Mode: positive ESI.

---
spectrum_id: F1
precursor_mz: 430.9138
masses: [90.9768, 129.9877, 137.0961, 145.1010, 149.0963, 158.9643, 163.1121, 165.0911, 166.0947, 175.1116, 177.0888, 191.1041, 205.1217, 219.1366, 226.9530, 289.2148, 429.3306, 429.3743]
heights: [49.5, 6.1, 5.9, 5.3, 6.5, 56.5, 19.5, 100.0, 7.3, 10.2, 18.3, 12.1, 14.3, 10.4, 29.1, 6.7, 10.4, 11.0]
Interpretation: Reads as salt cluster ion (C6O6F9Na4+). Observed at 610 s.

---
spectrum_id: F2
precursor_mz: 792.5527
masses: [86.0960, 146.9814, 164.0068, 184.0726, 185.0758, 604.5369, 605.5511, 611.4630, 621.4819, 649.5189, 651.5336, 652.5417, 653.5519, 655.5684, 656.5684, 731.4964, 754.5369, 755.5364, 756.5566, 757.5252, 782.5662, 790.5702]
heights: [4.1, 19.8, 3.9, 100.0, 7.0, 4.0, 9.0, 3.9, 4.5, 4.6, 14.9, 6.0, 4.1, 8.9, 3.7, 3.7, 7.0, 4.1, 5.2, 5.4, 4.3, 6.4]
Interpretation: Losses from the precursor: C2H8NO4P to 651.5336. Tentative composition C45H79NO8P+. Likely class: Glycerophospholipids. Observed at 562 s.

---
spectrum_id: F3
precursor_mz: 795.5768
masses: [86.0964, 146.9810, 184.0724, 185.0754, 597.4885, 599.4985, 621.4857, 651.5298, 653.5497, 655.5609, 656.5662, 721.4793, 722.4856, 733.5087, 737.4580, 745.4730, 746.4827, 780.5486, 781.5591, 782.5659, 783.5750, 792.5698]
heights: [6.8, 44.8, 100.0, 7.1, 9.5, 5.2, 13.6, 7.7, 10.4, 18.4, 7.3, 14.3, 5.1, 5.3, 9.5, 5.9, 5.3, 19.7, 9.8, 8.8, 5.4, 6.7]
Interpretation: Tentative composition C45H81NO8P+. Observed at 574 s.

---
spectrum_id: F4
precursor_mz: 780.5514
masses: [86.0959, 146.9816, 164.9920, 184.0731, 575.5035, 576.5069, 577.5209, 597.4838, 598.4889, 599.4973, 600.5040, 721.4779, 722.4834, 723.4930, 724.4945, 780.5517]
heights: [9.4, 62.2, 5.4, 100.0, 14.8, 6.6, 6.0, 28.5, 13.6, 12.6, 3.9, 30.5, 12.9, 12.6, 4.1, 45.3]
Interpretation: Losses from the precursor: C3H9N to 721.4779. Tentative composition C42H80NNaO8P+. Likely class: Glycerophospholipids. Observed at 603 s.

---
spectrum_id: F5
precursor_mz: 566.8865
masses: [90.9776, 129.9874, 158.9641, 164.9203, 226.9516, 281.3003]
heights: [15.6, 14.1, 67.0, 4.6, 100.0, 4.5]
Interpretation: Likely inorganic or metal-containing ion. Observed at 623 s.

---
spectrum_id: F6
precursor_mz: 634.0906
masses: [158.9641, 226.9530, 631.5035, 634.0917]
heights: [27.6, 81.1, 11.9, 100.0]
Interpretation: Likely inorganic or metal-containing ion. Observed at 604 s.

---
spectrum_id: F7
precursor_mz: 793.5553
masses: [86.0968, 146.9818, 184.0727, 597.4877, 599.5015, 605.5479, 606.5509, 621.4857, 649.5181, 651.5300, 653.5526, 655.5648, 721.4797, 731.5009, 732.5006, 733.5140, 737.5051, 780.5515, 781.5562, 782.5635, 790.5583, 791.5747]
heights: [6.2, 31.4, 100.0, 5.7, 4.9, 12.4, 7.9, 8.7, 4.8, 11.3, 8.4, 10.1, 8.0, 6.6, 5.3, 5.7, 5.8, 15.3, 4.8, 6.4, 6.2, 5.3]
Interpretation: Tentative composition C45H79NO8P+. Observed at 571 s.

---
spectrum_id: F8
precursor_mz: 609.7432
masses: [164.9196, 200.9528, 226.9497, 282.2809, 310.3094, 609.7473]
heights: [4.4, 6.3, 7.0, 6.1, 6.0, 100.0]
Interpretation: Likely inorganic or metal-containing ion. This scan alone may not settle the call. Observed at 626 s.

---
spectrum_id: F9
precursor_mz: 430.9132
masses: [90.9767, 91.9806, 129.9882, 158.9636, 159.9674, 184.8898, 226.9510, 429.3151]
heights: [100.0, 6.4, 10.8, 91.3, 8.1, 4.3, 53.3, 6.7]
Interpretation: Reads as salt cluster ion (C6H6O12Na7+). Observed at 642 s.

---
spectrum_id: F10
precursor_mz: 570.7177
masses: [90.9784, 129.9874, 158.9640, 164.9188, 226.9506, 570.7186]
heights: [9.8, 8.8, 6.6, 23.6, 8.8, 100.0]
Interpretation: Likely inorganic or metal-containing ion. Observed at 602 s.

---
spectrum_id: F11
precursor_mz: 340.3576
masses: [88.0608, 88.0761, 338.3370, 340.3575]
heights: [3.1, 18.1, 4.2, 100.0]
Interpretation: Ion C22H46NO+, likely [M+H]+ of C22H45NO; structure open. Observed at 567 s.
Candidates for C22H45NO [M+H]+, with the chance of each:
11% 4-octadecylmorpholine, CCCCCCCCCCCCCCCCCCN1CCOCC1
4% N-octadecylbutanamide, CCCCCCCCCCCCCCCCCCNC(=O)CCC
4% Docosanamide, CCCCCCCCCCCCCCCCCCCCCC(N)=O
81% something else

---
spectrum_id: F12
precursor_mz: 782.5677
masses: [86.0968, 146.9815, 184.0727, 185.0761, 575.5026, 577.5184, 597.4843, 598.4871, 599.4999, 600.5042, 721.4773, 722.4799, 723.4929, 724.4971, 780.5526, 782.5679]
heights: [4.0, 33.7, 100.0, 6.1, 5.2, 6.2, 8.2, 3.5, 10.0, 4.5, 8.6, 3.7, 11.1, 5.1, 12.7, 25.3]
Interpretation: Losses from the precursor: C3H9N to 723.4929. Tentative composition C44H81NO8P+. Likely class: Glycerophospholipids. Observed at 564 s.

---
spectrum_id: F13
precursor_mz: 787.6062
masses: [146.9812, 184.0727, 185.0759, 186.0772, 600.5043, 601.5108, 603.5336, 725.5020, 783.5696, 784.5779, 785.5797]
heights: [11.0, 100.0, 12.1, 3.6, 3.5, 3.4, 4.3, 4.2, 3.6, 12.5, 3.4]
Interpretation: Composition C44H85NO8P+; not identified further. Likely class: Glycerophospholipids. What was isolated is the M+1 isotope of that ion. Observed at 565 s.

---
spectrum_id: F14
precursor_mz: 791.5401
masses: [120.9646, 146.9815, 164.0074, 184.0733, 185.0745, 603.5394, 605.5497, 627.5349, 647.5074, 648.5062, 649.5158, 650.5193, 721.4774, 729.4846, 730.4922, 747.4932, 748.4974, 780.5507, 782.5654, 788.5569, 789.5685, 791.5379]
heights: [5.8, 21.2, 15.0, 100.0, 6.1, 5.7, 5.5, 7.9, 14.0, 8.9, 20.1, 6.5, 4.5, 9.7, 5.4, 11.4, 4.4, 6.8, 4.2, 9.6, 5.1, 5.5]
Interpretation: Tentative composition C45H77NO8P+. Likely class: Glycerophospholipids. What was isolated is the M+1 isotope of that ion. Observed at 582 s.

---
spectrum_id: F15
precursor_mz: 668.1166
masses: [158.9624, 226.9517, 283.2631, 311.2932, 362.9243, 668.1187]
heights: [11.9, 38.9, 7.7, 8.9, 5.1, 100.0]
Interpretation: Likely inorganic or metal-containing ion. Observed at 613 s.

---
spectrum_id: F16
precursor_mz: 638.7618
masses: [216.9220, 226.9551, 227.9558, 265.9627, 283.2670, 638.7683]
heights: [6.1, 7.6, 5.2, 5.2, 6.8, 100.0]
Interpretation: Likely inorganic or metal-containing ion. Observed at 617 s.

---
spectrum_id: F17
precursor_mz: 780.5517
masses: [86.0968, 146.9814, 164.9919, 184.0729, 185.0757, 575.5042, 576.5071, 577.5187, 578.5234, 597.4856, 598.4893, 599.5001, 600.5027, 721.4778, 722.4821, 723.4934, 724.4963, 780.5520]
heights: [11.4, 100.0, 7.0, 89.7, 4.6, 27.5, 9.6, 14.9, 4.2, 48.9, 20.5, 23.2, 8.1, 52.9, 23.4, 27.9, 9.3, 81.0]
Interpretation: Losses from the precursor: C3H9N to 721.4778. Tentatively the lipid PC 34:2 (C42H80NO8P, [M+Na]+). Observed at 571 s.

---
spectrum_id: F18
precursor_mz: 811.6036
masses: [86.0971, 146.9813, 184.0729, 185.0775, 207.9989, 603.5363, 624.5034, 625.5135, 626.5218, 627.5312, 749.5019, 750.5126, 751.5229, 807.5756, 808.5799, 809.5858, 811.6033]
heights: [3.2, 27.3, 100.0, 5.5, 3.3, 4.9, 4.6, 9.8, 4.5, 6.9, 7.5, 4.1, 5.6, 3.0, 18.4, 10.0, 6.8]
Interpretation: Likely the lipid PC 38:4 (C46H84NO8P, [M+H]+). What was isolated is the M+1 isotope of that ion. Observed at 584 s.

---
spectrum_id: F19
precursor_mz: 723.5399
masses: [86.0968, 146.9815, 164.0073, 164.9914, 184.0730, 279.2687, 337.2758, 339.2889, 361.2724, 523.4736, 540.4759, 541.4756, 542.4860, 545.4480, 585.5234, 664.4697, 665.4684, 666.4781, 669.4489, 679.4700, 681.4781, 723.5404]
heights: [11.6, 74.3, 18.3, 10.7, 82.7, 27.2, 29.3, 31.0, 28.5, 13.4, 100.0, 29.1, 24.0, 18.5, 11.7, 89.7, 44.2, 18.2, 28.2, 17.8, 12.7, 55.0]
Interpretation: Ion C39H77N2NaO6P+, likely [M+Na]+ of C39H77N2O6P; structure open. Likely class: Sphingolipids. This scan alone may not settle the call. Observed at 561 s.

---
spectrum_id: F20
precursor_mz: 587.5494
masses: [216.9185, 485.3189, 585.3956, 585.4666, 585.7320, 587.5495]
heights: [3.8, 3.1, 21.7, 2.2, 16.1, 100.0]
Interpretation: Composition C36H72N2NaO2+; not identified further. Another ion of the same compound would help confirm this. Observed at 597 s.

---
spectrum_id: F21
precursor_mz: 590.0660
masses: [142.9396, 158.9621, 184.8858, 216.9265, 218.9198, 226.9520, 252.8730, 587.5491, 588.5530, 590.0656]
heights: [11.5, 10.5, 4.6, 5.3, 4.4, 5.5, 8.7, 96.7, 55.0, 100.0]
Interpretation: Likely inorganic or metal-containing ion. This scan alone may not settle the call. Observed at 613 s.

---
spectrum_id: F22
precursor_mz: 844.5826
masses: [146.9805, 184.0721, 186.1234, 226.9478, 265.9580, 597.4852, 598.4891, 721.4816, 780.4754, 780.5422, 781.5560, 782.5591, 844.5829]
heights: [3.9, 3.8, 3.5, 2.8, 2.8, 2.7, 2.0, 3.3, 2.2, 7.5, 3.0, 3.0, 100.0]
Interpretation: Tentative composition C49H83NO8P+. This scan alone may not settle the call. Observed at 602 s.

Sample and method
Species: Mus musculus
Acquired on: impact
Preparation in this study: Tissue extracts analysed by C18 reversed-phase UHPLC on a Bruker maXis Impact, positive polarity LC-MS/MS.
Treatment: Candida colonization
Method: C18 RP-UHPLC positive maXis Impact
Material: vagina
